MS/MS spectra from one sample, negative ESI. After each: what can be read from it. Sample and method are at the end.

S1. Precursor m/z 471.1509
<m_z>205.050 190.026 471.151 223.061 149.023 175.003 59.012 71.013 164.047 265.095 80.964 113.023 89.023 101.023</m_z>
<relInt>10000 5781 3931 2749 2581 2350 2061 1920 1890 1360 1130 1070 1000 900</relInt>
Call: Fragment formulas: 223.061 C11H11O5-, 205.050 C11H9O4-. [M-H]- of C21H28O12; a weak lead is COc1cc(C=CC(=O)OCC2OC(OC(C)(C)C(=O)O)C(O)C(O)C2O)cc(OC)c1O or something close to it. CE 27.5.
Structure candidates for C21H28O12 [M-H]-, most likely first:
- COc1cc(C=CC(=O)OCC2OC(OC(C)(C)C(=O)O)C(O)C(O)C2O)cc(OC)c1O (0.63)
- not listed (0.37)

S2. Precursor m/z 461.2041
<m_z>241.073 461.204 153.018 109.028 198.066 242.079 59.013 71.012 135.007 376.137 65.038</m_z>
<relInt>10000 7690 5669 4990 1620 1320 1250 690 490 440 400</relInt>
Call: Formula candidates: C22H29N4O7- (84% of fragment height). If right, neutral C22H30N4O7, [M-H]-. CE 27.5.

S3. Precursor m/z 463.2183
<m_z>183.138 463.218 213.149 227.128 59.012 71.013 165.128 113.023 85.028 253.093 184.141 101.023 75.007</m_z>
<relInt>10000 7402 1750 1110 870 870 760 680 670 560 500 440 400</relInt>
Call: Ion formula probably C21H35O11-. This spectrum alone may not be enough to confirm it. CE 27.5.

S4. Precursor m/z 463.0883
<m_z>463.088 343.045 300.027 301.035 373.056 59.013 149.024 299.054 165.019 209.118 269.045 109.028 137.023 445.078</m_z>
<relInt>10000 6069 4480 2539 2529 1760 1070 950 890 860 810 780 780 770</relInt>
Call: Losses from the precursor: H2O to 445.078, C6H10O5 to 301.035. Fragment formulas: 373.056 C18H13O9-, 343.045 C17H11O8-, 301.035 C15H9O7-. [M-H]- of C21H20O12; a weak lead is O=c1c(O)c(-c2ccc(O)c(O)c2)oc2c(C3OC(CO)C(O)C(O)C3O)c(O)cc(O)c12 or something close to it. CE 27.5.

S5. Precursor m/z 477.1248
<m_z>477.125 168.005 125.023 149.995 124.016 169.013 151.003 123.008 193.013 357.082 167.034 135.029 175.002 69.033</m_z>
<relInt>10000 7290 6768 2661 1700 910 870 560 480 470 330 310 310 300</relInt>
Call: Formula candidates: C13H26N4O13P- (100% of fragment height). CE 27.5.

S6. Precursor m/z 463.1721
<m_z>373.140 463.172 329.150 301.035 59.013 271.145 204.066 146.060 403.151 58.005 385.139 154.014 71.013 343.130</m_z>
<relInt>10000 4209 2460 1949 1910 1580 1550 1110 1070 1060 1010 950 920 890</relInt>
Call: Losses from the precursor: C2H4O2 to 403.151. Ion formula probably C22H27N2O9-. CE 27.5.

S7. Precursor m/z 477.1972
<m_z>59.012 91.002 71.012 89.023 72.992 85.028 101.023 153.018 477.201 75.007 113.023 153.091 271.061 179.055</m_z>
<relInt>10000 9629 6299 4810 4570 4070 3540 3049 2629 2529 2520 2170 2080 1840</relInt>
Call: Losses from the precursor: C12H20O10 to 153.091. Likely formula C21H34O12 ([M-H]-, ion C21H33O12-). CE 27.5.

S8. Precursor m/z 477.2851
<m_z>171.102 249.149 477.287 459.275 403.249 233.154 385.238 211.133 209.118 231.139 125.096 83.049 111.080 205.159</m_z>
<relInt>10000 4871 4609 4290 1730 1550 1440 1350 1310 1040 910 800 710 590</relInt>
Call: Losses from the precursor: H2O to 459.275. Main product ions: 459.275 C27H39O6-, 249.149 C15H21O3-. Ion formula probably C27H41O7-. CE 27.5.

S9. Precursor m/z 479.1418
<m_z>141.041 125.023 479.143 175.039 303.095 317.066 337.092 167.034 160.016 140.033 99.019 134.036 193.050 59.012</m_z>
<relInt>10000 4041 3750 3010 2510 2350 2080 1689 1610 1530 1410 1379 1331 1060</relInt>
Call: Fragments: 337.092 C16H17O8-, 317.066 C16H13O7-, 303.095 C10H15N4O7-, 141.041 C3H9O6-. Ion formula probably C20H23N4O10-. CE 27.5.

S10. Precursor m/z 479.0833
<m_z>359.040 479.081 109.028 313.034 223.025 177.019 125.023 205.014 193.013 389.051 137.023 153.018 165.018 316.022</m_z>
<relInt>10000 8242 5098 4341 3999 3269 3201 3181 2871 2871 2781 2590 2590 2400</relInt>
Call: Fragment formulas: 359.040 C17H11O9-, 223.025 C10H7O6-, 177.019 C9H5O4-. Likely formula C21H20O13 ([M-H]-, ion C21H19O13-). CE 27.5.

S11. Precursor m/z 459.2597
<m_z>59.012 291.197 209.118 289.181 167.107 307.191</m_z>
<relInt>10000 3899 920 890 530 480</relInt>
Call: Ion formula probably C23H39O9-. CE 27.5.

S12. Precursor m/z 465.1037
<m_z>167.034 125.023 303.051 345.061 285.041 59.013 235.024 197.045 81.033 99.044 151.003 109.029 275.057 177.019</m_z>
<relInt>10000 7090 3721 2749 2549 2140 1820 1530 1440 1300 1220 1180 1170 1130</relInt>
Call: Losses from the precursor: C6H10O5 to 303.051, C6H12O6 to 285.041. CE 27.5.

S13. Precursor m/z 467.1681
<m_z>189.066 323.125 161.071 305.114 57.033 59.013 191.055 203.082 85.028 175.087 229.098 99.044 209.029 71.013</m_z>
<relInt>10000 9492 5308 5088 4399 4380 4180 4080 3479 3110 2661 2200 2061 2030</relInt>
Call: Not annotated. CE 27.5.

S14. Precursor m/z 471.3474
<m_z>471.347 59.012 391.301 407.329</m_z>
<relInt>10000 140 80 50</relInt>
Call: Composition C30H47O4-; not identified further. CE 27.5.

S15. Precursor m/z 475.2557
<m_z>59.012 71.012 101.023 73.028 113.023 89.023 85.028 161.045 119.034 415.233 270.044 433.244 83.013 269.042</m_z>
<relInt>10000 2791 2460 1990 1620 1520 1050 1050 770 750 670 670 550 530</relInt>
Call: Formula candidates: C24H35N4O6- (75% of fragment height). CE 27.5.

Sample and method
Source given for the study: Wisteria sinensis
Acquired on: Q Exactive
Project: Reference metabolome of Wisteria sinensis, several tissues, redundant spectra removed
